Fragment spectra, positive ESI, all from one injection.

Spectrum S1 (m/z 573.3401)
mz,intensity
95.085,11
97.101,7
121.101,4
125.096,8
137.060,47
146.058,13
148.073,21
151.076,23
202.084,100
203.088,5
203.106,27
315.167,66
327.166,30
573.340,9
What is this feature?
Fragments with one fitting formula: 151.076 C9H11O2+, 125.096 C8H13O+, 97.101 C7H13+, 95.085 C7H11+. RT = 5.6 min

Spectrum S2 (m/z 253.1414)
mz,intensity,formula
67.055,8,C5H7+
71.086,9,C5H11+
81.070,32,C6H9+
93.070,11,C7H9+
95.049,9,C6H7O+
95.086,20,C7H11+
97.065,6,C6H9O+
107.085,8,C8H11+
109.065,6,C7H9O+
109.101,10,C8H13+
125.059,6,C7H9O2+
125.096,6,C8H13O+
133.102,10,C10H13+
253.141,100,precursor
What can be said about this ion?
Ion formula probably C12H22NaO4+. This ion alone may not settle the call. (p = 0.76). RT = 5.6 min

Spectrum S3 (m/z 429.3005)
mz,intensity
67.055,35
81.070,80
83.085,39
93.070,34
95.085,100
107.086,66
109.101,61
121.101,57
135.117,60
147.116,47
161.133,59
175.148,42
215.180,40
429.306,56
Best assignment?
Formula candidates: C27H41O4+ 0.57. If C27H41O4+: peaks explained: 215.180 C16H23+, 175.148 C13H19+, 161.133 C12H17+, 147.116 C11H15+, 135.117 C10H15+, 121.101 C9H13+, 109.101 C8H13+, 107.086 C8H11+, 95.085 C7H11+, 93.070 C7H9+, 83.085 C6H11+, 81.070 C6H9+, 67.055 C5H7+. RT = 5.6 min

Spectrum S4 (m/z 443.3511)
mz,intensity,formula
81.070,42,C6H9+
95.085,53,C7H11+
97.101,29,C7H13+
98.984,100,
107.085,47,C8H11+
109.101,56,C8H13+
119.086,27,C9H11+
121.101,33,C9H13+
125.096,32,C8H13O+
133.101,31,C10H13+
149.133,28,C11H17+
165.091,29,C10H13O2+
173.021,47,
425.266,25,
Which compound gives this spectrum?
Likely formula C29H46O3 ([M+H]+, ion C29H47O3+). A better scan would help confirm this. (p = 0.84). RT = 5.7 min

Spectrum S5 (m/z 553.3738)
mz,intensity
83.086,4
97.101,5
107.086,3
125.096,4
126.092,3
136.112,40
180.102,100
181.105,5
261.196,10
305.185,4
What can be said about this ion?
Fragments with one fitting formula: 136.112 C9H14N+. Formula candidates: C32H49N4O4+ 0.17. RT = 5.9 min

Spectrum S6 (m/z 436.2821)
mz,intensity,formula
67.055,19,C5H7+
69.070,17,C5H9+
81.070,21,C6H9+
83.086,14,C6H11+
84.081,9,C5H10N+
93.070,10,C7H9+
95.085,34,C7H11+
97.101,10,C7H13+
109.101,20,C8H13+
110.096,10,C7H12N+
264.268,100,C18H34N+
282.279,87,C18H36NO+
418.272,34,C21H41NO5P+
436.281,36,precursor
What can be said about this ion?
Likely the lipid LPE O-16:2 (C21H42NO6P, [M+H]+). (p = 0.74). RT = 5.9 min

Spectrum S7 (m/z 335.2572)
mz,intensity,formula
67.055,49,C5H7+
79.054,47,C6H7+
81.070,84,C6H9+
93.070,42,C7H9+
95.086,89,C7H11+
99.080,34,C6H11O+
107.086,57,C8H11+
109.101,55,C8H13+
121.101,50,C9H13+
135.117,35,C10H15+
145.101,32,C11H13+
147.117,30,C11H15+
243.211,33,C18H27+
335.258,100,precursor
What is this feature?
Tentatively the lipid MG 18:3 (C21H36O4, [M+H-H2O]+). (p = 0.66). RT = 5.9 min

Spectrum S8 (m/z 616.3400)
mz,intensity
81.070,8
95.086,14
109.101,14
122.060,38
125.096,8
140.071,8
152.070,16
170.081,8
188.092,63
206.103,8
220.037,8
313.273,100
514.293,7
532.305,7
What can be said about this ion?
Fragments with one fitting formula: 170.081 C8H12NO3+, 152.070 C8H10NO2+, 140.071 C7H10NO2+, 125.096 C8H13O+, 122.060 C7H8NO+, 109.101 C8H13+, 95.086 C7H11+, 81.070 C6H9+. Formula candidates: C34H51NO7P+ 0.13. RT = 6.0 min

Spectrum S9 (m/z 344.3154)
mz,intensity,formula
57.070,7,C4H9+
81.070,8,C6H9+
95.085,8,C7H11+
97.101,4,C7H13+
107.086,4,
109.101,3,
121.101,2,
133.101,4,
147.117,3,
175.112,6,
255.232,100,C16H31O2+
256.235,10,
307.812,2,
344.315,23,precursor
What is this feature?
Likely formula C20H42NO3 ([M]+, ion C20H42NO3+). (p = 0.72). RT = 6.1 min.
Possible structures for C20H42NO3 [M]+ (probability): CCCCCCCCCCCCCC(=O)OCC[N+](C)(C)CCO (in silico): 0.13; none of these: 0.87

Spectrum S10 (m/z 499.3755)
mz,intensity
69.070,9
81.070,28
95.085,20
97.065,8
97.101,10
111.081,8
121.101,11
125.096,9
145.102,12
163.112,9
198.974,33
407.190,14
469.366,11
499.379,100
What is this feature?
Precursor loses CH2O to 469.366. Fragments with one fitting formula: 163.112 C11H15O+, 145.102 C11H13+, 121.101 C9H13+, 111.081 C7H11O+, 97.101 C7H13+, 97.065 C6H9O+, 95.085 C7H11+, 81.070 C6H9+, 69.070 C5H9+. RT = 6.3 min

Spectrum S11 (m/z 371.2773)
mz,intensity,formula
67.055,54,C5H7+
71.086,100,C5H11+
81.070,92,C6H9+
83.086,31,C6H11+
95.085,69,C7H11+
97.101,35,C7H13+
99.080,92,C6H11O+
109.101,46,C8H13+
121.101,30,C9H13+
125.096,44,C8H13O+
147.117,63,C11H15+
163.148,35,C12H19+
279.232,46,C18H31O2+
353.271,37,
Annotation?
Tentatively the lipid MG 18:2;O (C21H38O5, [M+H]+). (p = 0.70). RT = 6.3 min

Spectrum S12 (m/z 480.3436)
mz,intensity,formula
62.060,14,C2H8NO+
67.055,10,C5H7+
81.070,16,C6H9+
86.097,60,C5H12N+
95.086,19,C7H11+
97.101,13,C7H13+
104.107,100,C5H14NO+
125.000,25,C2H6O4P+
125.096,14,C8H13O+
181.026,19,C5H10O5P+
184.073,44,C5H15NO4P+
240.099,15,C8H19NO5P+
339.289,43,C21H39O3+
480.347,68,precursor
What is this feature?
Likely formula C24H50NO6P ([M+H]+, ion C24H51NO6P+). Class: Glycerophospholipids. (p = 0.90). RT = 6.4 min

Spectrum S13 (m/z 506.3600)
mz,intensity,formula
81.070,15,C6H9+
86.096,59,C5H12N+
95.085,16,C7H11+
104.107,100,C5H14NO+
105.070,13,C8H9+
107.086,29,C8H11+
109.101,33,C8H13+
123.080,15,C8H11O+
125.000,46,C2H6O4P+
125.096,15,C8H13O+
149.096,31,C10H13O+
184.073,44,C5H15NO4P+
193.122,15,C12H17O2+
506.359,46,precursor
Best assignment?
Likely the lipid LPC O-18:2 (C26H52NO6P, [M+H]+). (p = 0.82). RT = 6.6 min

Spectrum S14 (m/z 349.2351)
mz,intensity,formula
55.055,2,C4H7+
57.070,3,C4H9+
67.055,3,C5H7+
71.086,3,C5H11+
81.070,5,C6H9+
83.085,2,C6H11+
90.948,3,
93.070,4,C7H9+
95.085,5,C7H11+
107.085,4,C8H11+
133.101,3,C10H13+
179.107,2,C11H15O2+
337.674,3,
349.235,100,precursor
Annotation?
Ion formula probably C21H33O4+. A better scan would help confirm this. (p = 0.73). RT = 6.6 min

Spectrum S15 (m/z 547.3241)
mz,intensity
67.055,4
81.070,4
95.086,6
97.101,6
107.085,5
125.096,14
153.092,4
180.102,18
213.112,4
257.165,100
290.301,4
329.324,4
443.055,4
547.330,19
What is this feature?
Fragments with one fitting formula: 125.096 C8H13O+, 97.101 C7H13+, 95.086 C7H11+. RT = 6.6 min

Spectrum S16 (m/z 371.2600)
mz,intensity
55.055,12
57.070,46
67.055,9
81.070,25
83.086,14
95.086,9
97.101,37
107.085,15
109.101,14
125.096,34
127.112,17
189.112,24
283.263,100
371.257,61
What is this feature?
Fragments with one fitting formula: 127.112 C8H15O+, 125.096 C8H13O+, 109.101 C8H13+, 107.085 C8H11+, 97.101 C7H13+, 95.086 C7H11+, 83.086 C6H11+, 81.070 C6H9+, 67.055 C5H7+, 57.070 C4H9+, 55.055 C4H7+. Formula candidates: C21H39O3S+ 0.16. RT = 6.8 min

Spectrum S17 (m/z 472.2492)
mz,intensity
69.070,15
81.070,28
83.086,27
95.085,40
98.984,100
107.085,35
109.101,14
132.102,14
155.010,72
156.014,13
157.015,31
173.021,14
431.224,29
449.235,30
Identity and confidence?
Fragments with one fitting formula: 132.102 C6H14NO2+, 109.101 C8H13+, 107.085 C8H11+, 95.085 C7H11+, 83.086 C6H11+, 81.070 C6H9+, 69.070 C5H9+. RT = 6.8 min

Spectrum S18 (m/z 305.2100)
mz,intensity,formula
71.086,21,C5H11+
79.054,22,C6H7+
81.070,26,C6H9+
83.086,22,C6H11+
93.070,38,C7H9+
95.086,42,C7H11+
107.049,33,C7H7O+
107.086,24,C8H11+
109.101,19,C8H13+
121.101,21,C9H13+
133.101,20,C10H13+
149.096,23,C10H13O+
180.102,100,
305.210,62,precursor
What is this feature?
Ion formula probably C19H29O3+. (p = 0.76). RT = 6.8 min

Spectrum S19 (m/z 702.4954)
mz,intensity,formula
57.070,43,C4H9+
71.086,34,C5H11+
73.065,16,C4H9O+
85.101,33,C6H13+
87.044,10,C4H7O2+
89.060,72,C4H9O2+
97.101,14,C7H13+
103.039,100,C4H7O3+
107.086,7,C8H11+
117.091,8,C6H13O2+
125.096,6,C8H13O+
133.086,27,C6H13O3+
147.065,7,C6H11O4+
177.112,6,C8H17O4+
Annotation?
[M+NH4]+ of C34H68O13; a weak lead is CCCCCCCCCCCCOCCOCCOCCOCCOCCOCCOCCOCCOCCOCCOCC(=O)O or something close to it. (p = 0.53). RT = 7.0 min.
Possible structures for C34H68O13 [M+NH4]+ (probability): CCCCCCCCCCCCOCCOCCOCCOCCOCCOCCOCCOCCOCCOCCOCC(=O)O: 0.53; none of these: 0.47

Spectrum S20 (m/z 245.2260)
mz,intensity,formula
81.070,18,C6H9+
95.085,21,C7H11+
97.101,21,C7H13+
107.086,18,C8H11+
119.086,18,C9H11+
121.101,20,C9H13+
125.096,30,
133.101,20,C10H13+
147.117,23,C11H15+
161.133,25,C12H17+
163.148,14,C12H19+
175.148,22,C13H19+
189.113,17,
245.226,100,precursor
What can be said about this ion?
Ion formula C18H29+; adduct and structure open. (p = 1.00). RT = 7.1 min.
Possible structures for C18H30O [M+H-H2O]+ (probability): octadeca-7,9,12,15-tetraen-6-ol, CCC=CCC=CCC=CC=CC(O)CCCCC: 0.11; octadeca-6,10,12,15-tetraen-9-ol, CCC=CCC=CC=CC(O)CC=CCCCCC: 0.06; octadeca-4,6,9,12-tetraen-3-ol, CCCCCC=CCC=CCC=CC=CC(O)CC: 0.04; none of these: 0.79

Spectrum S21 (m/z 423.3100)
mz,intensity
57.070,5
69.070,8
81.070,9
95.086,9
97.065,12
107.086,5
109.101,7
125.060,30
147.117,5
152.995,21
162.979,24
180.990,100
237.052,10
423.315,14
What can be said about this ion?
Fragments with one fitting formula: 147.117 C11H15+, 125.060 C7H9O2+, 109.101 C8H13+, 107.086 C8H11+, 97.065 C6H9O+, 95.086 C7H11+, 81.070 C6H9+, 69.070 C5H9+, 57.070 C4H9+. RT = 7.2 min

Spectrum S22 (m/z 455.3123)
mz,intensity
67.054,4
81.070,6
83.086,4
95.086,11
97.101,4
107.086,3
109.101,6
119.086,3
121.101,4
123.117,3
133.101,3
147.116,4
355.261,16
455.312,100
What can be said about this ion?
Fragments with one fitting formula: 147.116 C11H15+, 133.101 C10H13+, 123.117 C9H15+, 121.101 C9H13+, 119.086 C9H11+, 109.101 C8H13+, 107.086 C8H11+, 97.101 C7H13+, 95.086 C7H11+, 83.086 C6H11+, 81.070 C6H9+, 67.054 C5H7+. Formula candidates: C22H48O7P+ 0.18. RT = 7.3 min

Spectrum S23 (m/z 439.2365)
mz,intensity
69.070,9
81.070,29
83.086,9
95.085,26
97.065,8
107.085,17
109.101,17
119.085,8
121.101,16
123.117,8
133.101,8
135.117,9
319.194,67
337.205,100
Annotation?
Fragments with one fitting formula: 135.117 C10H15+, 133.101 C10H13+, 123.117 C9H15+, 121.101 C9H13+, 119.085 C9H11+, 109.101 C8H13+, 107.085 C8H11+, 97.065 C6H9O+, 95.085 C7H11+, 83.086 C6H11+, 81.070 C6H9+, 69.070 C5H9+. Formula candidates: C29H31N2O2+ 0.38; C21H35N4O4S+ 0.28; C20H41O6P2+ 0.27. RT = 7.3 min

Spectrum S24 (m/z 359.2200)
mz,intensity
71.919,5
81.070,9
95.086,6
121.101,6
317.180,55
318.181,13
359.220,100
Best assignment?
Ion formula C20H32NaO4+; adduct and structure open. This ion alone may not settle the call. RT = 7.5 min

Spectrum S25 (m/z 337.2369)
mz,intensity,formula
67.055,22,C5H7+
69.070,9,C5H9+
71.086,20,C5H11+
81.070,18,C6H9+
83.086,15,C6H11+
93.070,8,C7H9+
95.086,24,C7H11+
107.086,20,C8H11+
109.101,23,C8H13+
165.091,43,C10H13O2+
171.101,17,C9H15O3+
193.122,100,C12H17O2+
245.191,15,C17H25O+
291.195,47,C18H27O3+
Best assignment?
Tentatively the lipid FA 18:4;O2 ethyl ester (C20H32O4, [M+H]+). (p = 0.56). RT = 7.5 min

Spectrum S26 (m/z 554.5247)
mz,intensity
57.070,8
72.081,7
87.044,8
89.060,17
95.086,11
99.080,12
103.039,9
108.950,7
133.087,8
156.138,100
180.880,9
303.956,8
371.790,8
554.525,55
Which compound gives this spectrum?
Fragments with one fitting formula: 156.138 C9H18NO+, 133.087 C6H13O3+, 103.039 C4H7O3+, 99.080 C6H11O+, 95.086 C7H11+, 89.060 C4H9O2+, 87.044 C4H7O2+, 72.081 C4H10N+, 57.070 C4H9+. Possible markers: 89.060 (polyethylene glycol unit). Formula candidates: C33H68N3O3+ 0.21. RT = 7.9 min

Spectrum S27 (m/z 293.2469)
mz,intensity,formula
67.055,57,C5H7+
69.070,19,C5H9+
81.070,98,C6H9+
83.086,19,C6H11+
93.070,23,C7H9+
95.049,21,C6H7O+
95.086,100,C7H11+
109.101,31,C8H13+
121.101,21,C9H13+
135.117,20,C10H15+
137.132,22,C10H17+
151.111,27,C10H15O+
168.102,24,
293.247,42,precursor
Best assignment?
Tentatively the lipid FA 18:3 methyl ester (C19H32O2, [M+H]+). (p = 0.83). RT = 7.9 min

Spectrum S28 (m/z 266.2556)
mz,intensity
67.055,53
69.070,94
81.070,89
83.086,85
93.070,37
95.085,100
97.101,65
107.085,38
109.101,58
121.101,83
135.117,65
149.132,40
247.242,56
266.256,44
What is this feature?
Tentatively the lipid FA 18:1 (C18H34O2, [M+H-H2O]+). What was isolated is the M+1 isotope of that ion. (p = 0.69). RT = 7.9 min

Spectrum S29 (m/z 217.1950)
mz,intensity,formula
81.070,8,C6H9+
95.086,27,C7H11+
105.070,8,C8H9+
107.085,17,C8H11+
109.101,30,C8H13+
119.086,23,C9H11+
121.101,21,C9H13+
123.117,8,C9H15+
133.101,22,C10H13+
147.117,25,C11H15+
153.936,32,
161.133,30,C12H17+
175.148,9,C13H19+
217.195,100,precursor
Which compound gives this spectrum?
Ion formula C16H25+; adduct and structure open. (p = 1.00). RT = 7.9 min

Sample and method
Species: Homo sapiens
Acquired on: Q Exactive
Sample: extract: ethanol-water (9:1); method: C18 reverse phase, positive mode, Q Exactive; material: stool; time: visit 1; treatment: sleep restriction/sleep loss
Study: ONR Primary - Stool
Accession: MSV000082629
